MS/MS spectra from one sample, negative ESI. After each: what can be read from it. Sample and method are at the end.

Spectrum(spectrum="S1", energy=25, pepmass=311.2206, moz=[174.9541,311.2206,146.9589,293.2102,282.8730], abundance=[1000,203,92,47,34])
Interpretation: Best ion formula, uncertain: C18H31O4-. Much of the strong signal is not assigned to this ion. The spectrum may be mixed. Observed at 5.2 min.

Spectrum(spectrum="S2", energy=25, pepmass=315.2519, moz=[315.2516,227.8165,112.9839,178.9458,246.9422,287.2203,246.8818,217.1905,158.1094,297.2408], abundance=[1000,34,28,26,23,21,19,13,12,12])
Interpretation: Best ion formula, uncertain: C18H35O4-. A better scan would help confirm this. Observed at 5.2 min.

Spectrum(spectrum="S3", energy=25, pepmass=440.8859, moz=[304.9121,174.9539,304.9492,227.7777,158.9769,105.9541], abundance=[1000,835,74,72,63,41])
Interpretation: Reads as inorganic or metal-containing ion. A better scan would help confirm this. Observed at 5.2 min.

Spectrum(spectrum="S4", energy=25, pepmass=283.1895, moz=[283.1895,265.1795,239.1994,230.1334,221.1892,239.1644,152.9768,110.9402], abundance=[1000,166,110,77,71,56,50,50], assignment=["precursor","C16H25O3- loss of H2O","C15H27O2- loss of CO2","","C15H25O- loss of CH2O3","C14H23O3- loss of C2H4O","",""])
Interpretation: A weak lead: FA 16:2;O2, C16H28O4, [M-H]-. Observed at 5.2 min.

Spectrum(spectrum="S5", charge_state="1-", energy=25, pepmass=945.4835, moz=[945.4820,152.9943,507.2683,279.2312,591.2086,122.0484,614.7211,816.2092,129.9121,626.9157], abundance=[1000,610,378,373,356,195,192,171,164,156], assignment=["precursor","","","C18H31O2-","C26H41O11P2-","","","","",""])
Interpretation: [M+Na-2H]- of C45H82O15P2; probably DLCL 36:4, CCCCCC=CC=CCCCCCCCCC(=O)OCC(O)COP(=O)(O)OCC(O)COP(=O)(O)OCC(O)COC(=O)CCCCCCCCC=CC=CCCCCC or a near isomer. Another ion of the same compound would help confirm this. Observed at 5.2 min.

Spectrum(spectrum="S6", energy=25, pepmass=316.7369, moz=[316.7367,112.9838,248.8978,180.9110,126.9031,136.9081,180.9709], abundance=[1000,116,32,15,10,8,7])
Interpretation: Reads as inorganic or metal-containing ion. Observed at 5.2 min.

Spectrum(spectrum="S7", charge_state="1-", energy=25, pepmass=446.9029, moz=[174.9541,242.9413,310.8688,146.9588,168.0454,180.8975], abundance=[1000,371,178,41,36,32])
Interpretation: Reads as inorganic or metal-containing ion. Observed at 5.3 min.

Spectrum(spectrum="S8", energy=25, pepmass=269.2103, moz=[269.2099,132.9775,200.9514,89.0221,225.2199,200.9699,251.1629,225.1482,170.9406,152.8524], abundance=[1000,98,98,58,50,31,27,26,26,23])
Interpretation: Ion formula C16H29O3-; adduct and structure open. A better scan would help confirm this. Observed at 5.3 min.

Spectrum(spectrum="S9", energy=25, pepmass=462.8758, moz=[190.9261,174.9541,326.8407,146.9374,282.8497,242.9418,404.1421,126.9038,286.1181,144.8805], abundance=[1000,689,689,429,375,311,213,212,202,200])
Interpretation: Reads as inorganic or metal-containing ion. Observed at 5.3 min.

Spectrum(spectrum="S10", charge_state="1-", energy=25, pepmass=261.1325, moz=[187.0956,261.1329,125.0952,126.9032,214.9246,90.9318,216.9389,146.9230,251.0294,137.9068], abundance=[1000,492,414,120,89,56,45,36,34,32], assignment=["C9H15O4- loss of C3H6O2","precursor","C8H13O-","","","","","","",""])
Interpretation: Best ion formula, uncertain: C12H21O6-. A better scan would help confirm this. Observed at 5.3 min.

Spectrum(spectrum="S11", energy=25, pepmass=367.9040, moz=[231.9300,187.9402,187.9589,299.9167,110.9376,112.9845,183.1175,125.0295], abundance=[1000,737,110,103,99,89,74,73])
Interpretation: Reads as inorganic or metal-containing ion. Observed at 5.3 min.

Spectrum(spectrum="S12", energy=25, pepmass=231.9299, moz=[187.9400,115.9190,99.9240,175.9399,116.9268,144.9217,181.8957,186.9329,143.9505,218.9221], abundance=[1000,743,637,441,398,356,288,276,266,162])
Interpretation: Reads as inorganic or metal-containing ion. Observed at 5.3 min.

Spectrum(spectrum="S13", energy=25, pepmass=341.3036, moz=[283.2626,297.2415,341.3045,75.0069,101.0225,313.2392,89.0223,98.9413,319.9731,101.9688], abundance=[1000,622,375,126,110,61,58,52,51,45], assignment=["C18H35O2- loss of C3H6O","C18H33O3- loss of C3H8","precursor","","","","","","",""])
Interpretation: C21H41O3-; most likely C21H42O3 as [M-H]-. No structure assigned. A better scan would help confirm this. The spectrum may be mixed. Observed at 5.3 min.
Structure candidates for C21H42O3 [M-H]-, most likely first: Propylene glycol monostearate, CCCCCCCCCCCCCCCCCC(=O)OCC(C)O: 30% | 1-hydroxypropyl octadecanoate, CCCCCCCCCCCCCCCCCC(=O)OC(O)CC: 6% | 3-hydroxypropyl octadecanoate, CCCCCCCCCCCCCCCCCC(=O)OCCCO: 5% | something else: 59%

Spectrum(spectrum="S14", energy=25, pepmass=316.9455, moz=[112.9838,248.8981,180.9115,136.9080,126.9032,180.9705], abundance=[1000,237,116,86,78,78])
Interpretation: Reads as inorganic or metal-containing ion. The spectrum may be mixed. Observed at 5.3 min.

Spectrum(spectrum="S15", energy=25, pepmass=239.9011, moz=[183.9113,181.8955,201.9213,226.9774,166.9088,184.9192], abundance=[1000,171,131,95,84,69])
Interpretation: Reads as inorganic or metal-containing ion. Observed at 5.4 min.

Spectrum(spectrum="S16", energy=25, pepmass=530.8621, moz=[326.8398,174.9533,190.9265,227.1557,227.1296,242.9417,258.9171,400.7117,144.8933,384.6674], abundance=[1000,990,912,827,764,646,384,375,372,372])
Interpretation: Reads as inorganic or metal-containing ion. Observed at 5.4 min.

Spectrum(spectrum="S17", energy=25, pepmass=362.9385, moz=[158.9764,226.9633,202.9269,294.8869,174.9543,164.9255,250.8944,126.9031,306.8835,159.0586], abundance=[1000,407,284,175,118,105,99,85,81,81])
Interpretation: Reads as inorganic or metal-containing ion. Observed at 5.4 min.

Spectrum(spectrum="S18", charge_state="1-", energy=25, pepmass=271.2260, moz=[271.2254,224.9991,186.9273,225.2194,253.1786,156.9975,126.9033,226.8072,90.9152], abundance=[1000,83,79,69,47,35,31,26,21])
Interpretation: Best ion formula, uncertain: C16H31O3-. Observed at 5.4 min.

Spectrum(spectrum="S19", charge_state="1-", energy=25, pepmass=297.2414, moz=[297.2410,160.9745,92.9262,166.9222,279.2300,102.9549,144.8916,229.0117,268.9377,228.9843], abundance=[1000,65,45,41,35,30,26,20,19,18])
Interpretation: Best ion formula, uncertain: C18H33O3-. Observed at 5.4 min.

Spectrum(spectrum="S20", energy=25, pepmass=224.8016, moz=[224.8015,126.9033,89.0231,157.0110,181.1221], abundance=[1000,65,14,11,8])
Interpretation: Reads as inorganic or metal-containing ion. A better scan would help confirm this. Observed at 5.4 min.

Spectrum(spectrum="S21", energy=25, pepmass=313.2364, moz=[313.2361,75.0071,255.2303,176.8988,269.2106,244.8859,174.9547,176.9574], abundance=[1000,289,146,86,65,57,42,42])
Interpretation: Best ion formula, uncertain: C18H33O4-. Observed at 5.4 min.

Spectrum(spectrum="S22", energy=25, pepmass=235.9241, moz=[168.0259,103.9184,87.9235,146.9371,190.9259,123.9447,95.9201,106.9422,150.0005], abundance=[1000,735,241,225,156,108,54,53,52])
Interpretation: Reads as inorganic or metal-containing ion. Observed at 5.4 min.

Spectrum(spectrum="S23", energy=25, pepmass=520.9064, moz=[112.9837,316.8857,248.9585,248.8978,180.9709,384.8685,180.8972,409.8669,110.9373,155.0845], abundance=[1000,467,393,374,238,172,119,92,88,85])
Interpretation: Reads as inorganic or metal-containing ion. Observed at 5.4 min.

Spectrum(spectrum="S24", charge_state="1-", energy=25, pepmass=201.1113, moz=[201.1114,139.1111,183.1010,157.0849,89.0227,112.9382,139.0749,132.9779,133.0129,183.0649], abundance=[1000,308,160,124,80,76,61,38,37,36], assignment=["precursor","C9H15O- loss of CH2O3","C10H15O3- loss of H2O","C8H13O3- loss of C2H4O","","","C8H11O2- loss of C2H6O2","","",""])
Interpretation: Best ion formula, uncertain: C10H17O4-. Observed at 5.5 min.

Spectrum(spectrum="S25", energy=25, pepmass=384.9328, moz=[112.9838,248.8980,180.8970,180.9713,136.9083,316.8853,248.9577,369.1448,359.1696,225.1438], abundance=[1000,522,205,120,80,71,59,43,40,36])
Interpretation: Reads as inorganic or metal-containing ion. Observed at 5.5 min.

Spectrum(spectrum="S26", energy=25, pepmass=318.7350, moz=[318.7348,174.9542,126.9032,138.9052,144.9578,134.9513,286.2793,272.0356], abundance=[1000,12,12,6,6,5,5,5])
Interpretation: Reads as inorganic or metal-containing ion. Observed at 5.5 min.

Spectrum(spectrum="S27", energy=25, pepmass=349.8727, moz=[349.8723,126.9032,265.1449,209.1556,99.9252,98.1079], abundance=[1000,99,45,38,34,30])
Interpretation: Reads as inorganic or metal-containing ion. A better scan would help confirm this. Observed at 5.5 min.

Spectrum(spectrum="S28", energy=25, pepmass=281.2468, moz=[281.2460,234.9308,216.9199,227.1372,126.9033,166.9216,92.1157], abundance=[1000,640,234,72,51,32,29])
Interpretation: Reads as inorganic or metal-containing ion. Observed at 5.5 min.

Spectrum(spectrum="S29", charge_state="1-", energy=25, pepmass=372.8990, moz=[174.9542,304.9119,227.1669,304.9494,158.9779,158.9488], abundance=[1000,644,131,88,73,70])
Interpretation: Reads as inorganic or metal-containing ion. Observed at 5.6 min.

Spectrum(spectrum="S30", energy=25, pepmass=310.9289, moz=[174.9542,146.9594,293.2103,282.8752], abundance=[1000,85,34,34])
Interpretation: Reads as inorganic or metal-containing ion. Observed at 5.6 min.

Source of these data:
Organism: Mus musculus
Acquired on: Thermo Q Exactive Plus Orbitrap
Preparation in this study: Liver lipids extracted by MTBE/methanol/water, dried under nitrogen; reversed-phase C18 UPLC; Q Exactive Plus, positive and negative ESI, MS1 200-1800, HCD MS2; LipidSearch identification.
Method: negative mode, reversed phase C18
Treatment: high-fat diet
Material: liver
Genotype: wild type
Time: 16 weeks
Dataset: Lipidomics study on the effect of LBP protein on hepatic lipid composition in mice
